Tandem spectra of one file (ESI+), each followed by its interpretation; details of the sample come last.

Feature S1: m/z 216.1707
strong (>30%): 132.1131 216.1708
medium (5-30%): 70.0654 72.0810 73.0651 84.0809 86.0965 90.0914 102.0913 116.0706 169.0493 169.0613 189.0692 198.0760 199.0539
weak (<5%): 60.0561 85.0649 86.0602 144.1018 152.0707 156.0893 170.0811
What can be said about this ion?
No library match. Ranked ion formulas (unconfirmed): C10H22N3O2+, score 0.14. Small ions: 132.1131 C5H14N3O+, 116.0706 C5H10NO2+, 90.0914 C4H12NO+, 86.0965 C5H12N+, 86.0602 C4H8NO+, 85.0649 C5H9O+, 84.0809 C5H10N+, 73.0651 C4H9O+, 72.0810 C4H10N+, 70.0654 C4H8N+. Commonly read as 86.0965 (leucine or isoleucine immonium), 84.0809 (lysine or pipecolate immonium), 70.0654 (proline immonium), though other structures fit. It comes off at 0.6 min.

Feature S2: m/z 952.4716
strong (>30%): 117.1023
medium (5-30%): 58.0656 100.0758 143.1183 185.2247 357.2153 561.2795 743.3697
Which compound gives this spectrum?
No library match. No formula scored well. Small ions: 143.1183 C7H15N2O+, 117.1023 C5H13N2O+, 100.0758 C5H10NO+, 58.0656 C3H8N+. It comes off at 1.2 min.

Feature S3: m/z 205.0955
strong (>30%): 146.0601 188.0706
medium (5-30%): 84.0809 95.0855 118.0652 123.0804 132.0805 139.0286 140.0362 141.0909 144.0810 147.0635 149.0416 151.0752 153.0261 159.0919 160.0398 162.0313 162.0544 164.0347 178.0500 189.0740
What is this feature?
[M+H]+ of C11H12N2O2; a weak lead is Tryptophan, NC(Cc1c[nH]c2ccccc12)C(=O)O or something close to it. It comes off at 1.5 min.
Candidates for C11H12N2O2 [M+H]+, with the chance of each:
50% Tryptophan, NC(Cc1c[nH]c2ccccc12)C(=O)O
10% 2-(1H-indol-3-ylmethylamino)acetic acid, O=C(O)CNCc1c[nH]c2ccccc12
40% other
Peaks:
84.0809 C5H10N+ loss of C6H3NO2
95.0855 C7H11+ loss of C4H2N2O2
118.0652 C8H8N+ loss of C3H5NO2
123.0804 C8H11O+ loss of C3H2N2O
132.0805 C9H10N+ loss of C2H3NO2
144.0810 C10H10N+ loss of CH3NO2
146.0601 C9H8NO+ loss of C2H5NO
151.0752 C9H11O2+ loss of C2H2N2
159.0919 C10H11N2+ loss of CH2O2
160.0398 C9H6NO2+ loss of C2H7N
162.0544 C9H8NO2+ loss of C2H5N
188.0706 C11H10NO2+ loss of NH3

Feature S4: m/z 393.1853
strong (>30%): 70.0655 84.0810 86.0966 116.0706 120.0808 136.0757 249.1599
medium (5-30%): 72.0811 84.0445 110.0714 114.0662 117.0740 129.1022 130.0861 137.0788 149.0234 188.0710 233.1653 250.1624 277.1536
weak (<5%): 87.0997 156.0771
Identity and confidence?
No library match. No formula scored well. Small ions: 136.0757 C8H10NO+, 120.0808 C8H10N+, 116.0706 C5H10NO2+, 86.0966 C5H12N+, 84.0810 C5H10N+, 84.0445 C4H6NO+, 72.0811 C4H10N+, 70.0655 C4H8N+. Commonly read as 136.0757 (tyrosine immonium), 120.0808 (phenylalanine immonium), 86.0966 (leucine or isoleucine immonium), though other structures fit. It comes off at 1.8 min.

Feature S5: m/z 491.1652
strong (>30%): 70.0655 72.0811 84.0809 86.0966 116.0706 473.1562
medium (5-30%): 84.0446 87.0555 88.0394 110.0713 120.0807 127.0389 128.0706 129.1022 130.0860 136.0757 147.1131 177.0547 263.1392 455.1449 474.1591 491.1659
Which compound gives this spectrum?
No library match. Ranked ion formulas (unconfirmed): C23H27N2O10+, score 0.70. Under C23H27N2O10+: fragments: 473.1562 C23H25N2O9+, 455.1449 C23H23N2O8+, 263.1392 C14H19N2O3+, 177.0547 C10H9O3+, 147.1131 C6H15N2O2+, 136.0757 C8H10NO+, 130.0860 C6H12NO2+, 129.1022 C6H13N2O+, 128.0706 C6H10NO2+, 127.0389 C6H7O3+, 120.0807 C8H10N+, 116.0706 C5H10NO2+, 88.0394 C3H6NO2+, 87.0555 C3H7N2O+, 86.0966 C5H12N+, 84.0809 C5H10N+, 84.0446 C4H6NO+, 72.0811 C4H10N+, 70.0655 C4H8N+. Mass differences fit H2O to 473.1562, 2 H2O to 455.1449. It comes off at 1.9 min.

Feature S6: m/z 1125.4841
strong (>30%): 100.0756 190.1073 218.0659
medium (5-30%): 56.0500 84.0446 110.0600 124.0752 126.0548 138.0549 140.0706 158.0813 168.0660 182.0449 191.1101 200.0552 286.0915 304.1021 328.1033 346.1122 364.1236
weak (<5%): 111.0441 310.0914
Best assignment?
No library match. No formula scored well. Small ions: 168.0660 C8H10NO3+, 158.0813 C7H12NO3+, 84.0446 C4H6NO+, 56.0500 C3H6N+. It comes off at 2.0 min.

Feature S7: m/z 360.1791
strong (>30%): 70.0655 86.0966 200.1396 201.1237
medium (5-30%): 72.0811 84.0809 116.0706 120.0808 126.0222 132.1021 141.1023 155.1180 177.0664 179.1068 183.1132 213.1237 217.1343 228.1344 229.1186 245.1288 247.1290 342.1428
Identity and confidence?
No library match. No formula scored well. Small ions: 155.1180 C8H15N2O+, 141.1023 C7H13N2O+, 132.1021 C6H14NO2+, 120.0808 C8H10N+, 116.0706 C5H10NO2+, 86.0966 C5H12N+, 84.0809 C5H10N+, 72.0811 C4H10N+, 70.0655 C4H8N+. Commonly read as 86.0966 (leucine or isoleucine immonium), 84.0809 (lysine or pipecolate immonium), 70.0655 (proline immonium), though other structures fit. It comes off at 2.2 min.

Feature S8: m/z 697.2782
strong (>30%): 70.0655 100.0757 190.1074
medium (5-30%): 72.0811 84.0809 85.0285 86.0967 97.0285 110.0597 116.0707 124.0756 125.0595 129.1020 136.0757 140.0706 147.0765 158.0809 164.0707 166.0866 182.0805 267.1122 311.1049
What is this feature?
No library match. Ranked ion formulas (unconfirmed): C27H45N4O17+, score 0.15. Small ions: 147.0765 C5H11N2O3+, 116.0707 C5H10NO2+, 97.0285 C5H5O2+, 86.0967 C5H12N+, 85.0285 C4H5O2+, 84.0809 C5H10N+, 72.0811 C4H10N+, 70.0655 C4H8N+. Commonly read as 86.0967 (leucine or isoleucine immonium), 84.0809 (lysine or pipecolate immonium), 70.0655 (proline immonium), though other structures fit. It comes off at 2.3 min.

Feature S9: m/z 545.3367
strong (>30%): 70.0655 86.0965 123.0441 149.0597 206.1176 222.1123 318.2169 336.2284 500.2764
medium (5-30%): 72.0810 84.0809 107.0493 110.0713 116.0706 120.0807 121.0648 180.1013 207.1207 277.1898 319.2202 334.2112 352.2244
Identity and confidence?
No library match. No formula scored well. Small ions: 123.0441 C7H7O2+, 121.0648 C8H9O+, 120.0807 C8H10N+, 116.0706 C5H10NO2+, 107.0493 C7H7O+, 86.0965 C5H12N+, 84.0809 C5H10N+, 72.0810 C4H10N+, 70.0655 C4H8N+. Commonly read as 86.0965 (leucine or isoleucine immonium), 84.0809 (lysine or pipecolate immonium), 70.0655 (proline immonium), though other structures fit. It comes off at 2.7 min.

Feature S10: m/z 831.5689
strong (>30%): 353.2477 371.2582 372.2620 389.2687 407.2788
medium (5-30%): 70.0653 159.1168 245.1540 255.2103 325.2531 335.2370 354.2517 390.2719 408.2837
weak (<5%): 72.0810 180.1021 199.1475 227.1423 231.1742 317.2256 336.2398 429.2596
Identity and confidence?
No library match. No formula scored well. Small ions: 159.1168 C12H15+, 70.0653 C4H8N+. It comes off at 3.6 min.

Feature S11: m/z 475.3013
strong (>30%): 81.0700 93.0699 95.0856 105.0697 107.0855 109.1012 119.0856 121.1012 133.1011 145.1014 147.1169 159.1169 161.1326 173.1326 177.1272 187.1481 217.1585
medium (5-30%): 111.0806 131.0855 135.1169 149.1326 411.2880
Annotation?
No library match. Ranked ion formulas (unconfirmed): C23H43N2O8+, score 0.31. Small ions: 173.1326 C13H17+, 161.1326 C12H17+, 159.1169 C12H15+, 149.1326 C11H17+, 147.1169 C11H15+, 145.1014 C11H13+, 135.1169 C10H15+, 131.0855 C10H11+, 119.0856 C9H11+, 111.0806 C7H11O+, 109.1012 C8H13+, 107.0855 C8H11+, 105.0697 C8H9+, 95.0856 C7H11+, 93.0699 C7H9+, 81.0700 C6H9+. It comes off at 3.7 min.

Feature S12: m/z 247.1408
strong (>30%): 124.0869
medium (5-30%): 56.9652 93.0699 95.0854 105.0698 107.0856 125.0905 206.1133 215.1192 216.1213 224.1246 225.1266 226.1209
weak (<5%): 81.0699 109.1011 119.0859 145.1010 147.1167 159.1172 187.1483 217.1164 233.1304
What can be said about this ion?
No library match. No formula scored well. Small ions: 124.0869 C6H10N3+, 107.0856 C8H11+, 105.0698 C8H9+, 95.0854 C7H11+, 93.0699 C7H9+. It comes off at 3.9 min.

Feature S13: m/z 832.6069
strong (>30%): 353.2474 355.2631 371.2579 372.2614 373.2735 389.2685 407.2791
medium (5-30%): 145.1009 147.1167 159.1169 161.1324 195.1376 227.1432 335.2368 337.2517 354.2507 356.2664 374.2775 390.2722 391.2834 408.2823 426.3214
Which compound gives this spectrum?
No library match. No formula scored well. Small ions: 161.1324 C12H17+, 159.1169 C12H15+, 147.1167 C11H15+, 145.1009 C11H13+. It comes off at 4.0 min.

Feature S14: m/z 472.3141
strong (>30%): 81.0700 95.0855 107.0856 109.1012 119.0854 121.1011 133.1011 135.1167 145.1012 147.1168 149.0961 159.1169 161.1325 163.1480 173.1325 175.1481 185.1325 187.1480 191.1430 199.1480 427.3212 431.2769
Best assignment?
Tentative composition C29H43O5+. The selected precursor is its M+1 isotope peak. It comes off at 4.3 min.

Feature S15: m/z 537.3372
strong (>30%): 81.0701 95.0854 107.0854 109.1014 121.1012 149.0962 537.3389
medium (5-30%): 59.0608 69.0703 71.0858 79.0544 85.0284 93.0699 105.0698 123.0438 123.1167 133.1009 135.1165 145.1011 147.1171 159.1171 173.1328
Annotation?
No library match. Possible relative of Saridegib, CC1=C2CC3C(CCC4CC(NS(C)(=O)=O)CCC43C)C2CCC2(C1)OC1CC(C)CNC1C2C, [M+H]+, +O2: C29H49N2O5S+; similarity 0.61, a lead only. No formula scored well. Small ions: 173.1328 C13H17+, 159.1171 C12H15+, 149.0962 C10H13O+, 147.1171 C11H15+, 145.1011 C11H13+, 135.1165 C10H15+, 123.1167 C9H15+, 109.1014 C8H13+, 107.0854 C8H11+, 105.0698 C8H9+, 95.0854 C7H11+, 93.0699 C7H9+, 85.0284 C4H5O2+, 81.0701 C6H9+, 79.0544 C6H7+, 71.0858 C5H11+, 69.0703 C5H9+, 59.0608 C2H7N2+. It comes off at 5.0 min.

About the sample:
Organism: Mus musculus
Instrument: Q Exactive
Preparation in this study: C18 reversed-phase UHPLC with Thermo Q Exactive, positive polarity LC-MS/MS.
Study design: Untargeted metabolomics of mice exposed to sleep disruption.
Treatment: sleep disruption (group not specified)
Strain: C57BL/6N
Method: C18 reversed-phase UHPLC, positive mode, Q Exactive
Project: ONR MouseStudy
Repository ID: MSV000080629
